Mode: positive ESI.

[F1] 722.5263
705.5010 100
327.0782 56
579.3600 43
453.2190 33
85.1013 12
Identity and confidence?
Tentative composition C45H73NO4P+. (p = 0.51). RT 12.0 min.
Structure candidates for C45H69O4P [M+NH4]+, most likely first: tris(4-nonylphenyl) phosphate, CCCCCCCCCc1ccc(OP(=O)(Oc2ccc(CCCCCCCCC)cc2)Oc2ccc(CCCCCCCCC)cc2)cc1, p=20%; tris(2-nonylphenyl) phosphate, CCCCCCCCCc1ccccc1OP(=O)(Oc1ccccc1CCCCCCCCC)Oc1ccccc1CCCCCCCCC, p=5%; (3-nonylphenyl) bis(4-nonylphenyl) phosphate, CCCCCCCCCc1ccc(OP(=O)(Oc2ccc(CCCCCCCCC)cc2)Oc2cccc(CCCCCCCCC)c2)cc1, p=3%; CC(C)CCCCCCc1ccc(OP(=O)(Oc2ccc(CCCCCCC(C)C)cc2)Oc2ccc(CCCCCCC(C)C)cc2)cc1 (in silico), p=3%; not listed, p=69%
Peak assignments: 85.1013 = C6H13+; 327.0782 = C18H16O4P+; 453.2190 = C27H34O4P+; 579.3600 = C36H52O4P+; 705.5010 = C45H70O4P+ loss of NH3

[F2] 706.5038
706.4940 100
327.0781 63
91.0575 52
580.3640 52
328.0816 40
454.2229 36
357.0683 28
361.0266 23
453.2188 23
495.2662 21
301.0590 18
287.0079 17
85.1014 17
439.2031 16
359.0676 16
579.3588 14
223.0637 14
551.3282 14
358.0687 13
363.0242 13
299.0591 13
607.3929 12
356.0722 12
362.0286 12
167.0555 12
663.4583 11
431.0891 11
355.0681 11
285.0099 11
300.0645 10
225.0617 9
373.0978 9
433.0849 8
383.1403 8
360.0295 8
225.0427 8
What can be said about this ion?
Fragments with one fitting formula: 85.1014 C6H13+. RT 12.0 min.

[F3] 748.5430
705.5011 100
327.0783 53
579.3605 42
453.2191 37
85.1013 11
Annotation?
Fragments with one fitting formula: 85.1013 C6H13+. Tentative formulas, best first: C47H75NO4P+ 0.21. RT 12.0 min.

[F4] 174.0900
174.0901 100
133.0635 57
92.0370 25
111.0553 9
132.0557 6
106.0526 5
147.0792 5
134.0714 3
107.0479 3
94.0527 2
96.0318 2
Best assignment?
Fragments with one fitting formula: 134.0714 C7H8N3+, 132.0557 C7H6N3+. RT 12.1 min.

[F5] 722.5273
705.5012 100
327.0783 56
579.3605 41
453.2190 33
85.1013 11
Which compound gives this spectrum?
Tentative composition C45H73NO4P+. (p = 0.51). RT 12.1 min.
Structure candidates for C45H69O4P [M+NH4]+, most likely first: tris(4-nonylphenyl) phosphate, CCCCCCCCCc1ccc(OP(=O)(Oc2ccc(CCCCCCCCC)cc2)Oc2ccc(CCCCCCCCC)cc2)cc1, p=20%; tris(2-nonylphenyl) phosphate, CCCCCCCCCc1ccccc1OP(=O)(Oc1ccccc1CCCCCCCCC)Oc1ccccc1CCCCCCCCC, p=5%; (3-nonylphenyl) bis(4-nonylphenyl) phosphate, CCCCCCCCCc1ccc(OP(=O)(Oc2ccc(CCCCCCCCC)cc2)Oc2cccc(CCCCCCCCC)c2)cc1, p=3%; CC(C)CCCCCCc1ccc(OP(=O)(Oc2ccc(CCCCCCC(C)C)cc2)Oc2ccc(CCCCCCC(C)C)cc2)cc1 (in silico), p=3%; not listed, p=69%
Peak assignments: 85.1013 = C6H13+; 327.0783 = C18H16O4P+; 453.2190 = C27H34O4P+; 579.3605 = C36H52O4P+; 705.5012 = C45H70O4P+ loss of NH3

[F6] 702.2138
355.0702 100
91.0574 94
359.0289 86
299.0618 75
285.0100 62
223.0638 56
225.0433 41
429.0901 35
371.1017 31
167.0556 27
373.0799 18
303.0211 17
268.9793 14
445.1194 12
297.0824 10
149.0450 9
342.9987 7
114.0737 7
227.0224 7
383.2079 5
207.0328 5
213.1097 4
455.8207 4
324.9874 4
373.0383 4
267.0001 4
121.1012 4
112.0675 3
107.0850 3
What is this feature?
Likely siloxane background ion. (p = 0.95). RT 12.1 min.

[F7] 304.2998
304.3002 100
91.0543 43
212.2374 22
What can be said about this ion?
[M]+ of C21H38N; a weak lead is Benzododecinium, CCCCCCCCCCCC[N+](C)(C)Cc1ccccc1 or something close to it. Class: Benzene and substituted derivatives. (p = 0.62). RT 12.1 min.
Structure candidates for C21H38N [M]+, most likely first: Benzododecinium, CCCCCCCCCCCC[N+](C)(C)Cc1ccccc1, p=62%; not listed, p=38%
Peak assignments: 91.0543 = C7H7+; 212.2374 = C14H30N+ loss of C7H8; 304.3002 = precursor

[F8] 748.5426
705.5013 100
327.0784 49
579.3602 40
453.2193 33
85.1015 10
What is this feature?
Fragments with one fitting formula: 85.1015 C6H13+. Tentative formulas, best first: C47H75NO4P+ 0.11. RT 12.1 min.

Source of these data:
Source given for the study: environmental samples
Acquired on: Q Exactive
Material: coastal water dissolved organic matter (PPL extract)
Dataset: IB Spray-Bio-DOM 2019 - Non-targted Metabolomics from Seaspray-Aerosol and River and Ocean DOM
MassIVE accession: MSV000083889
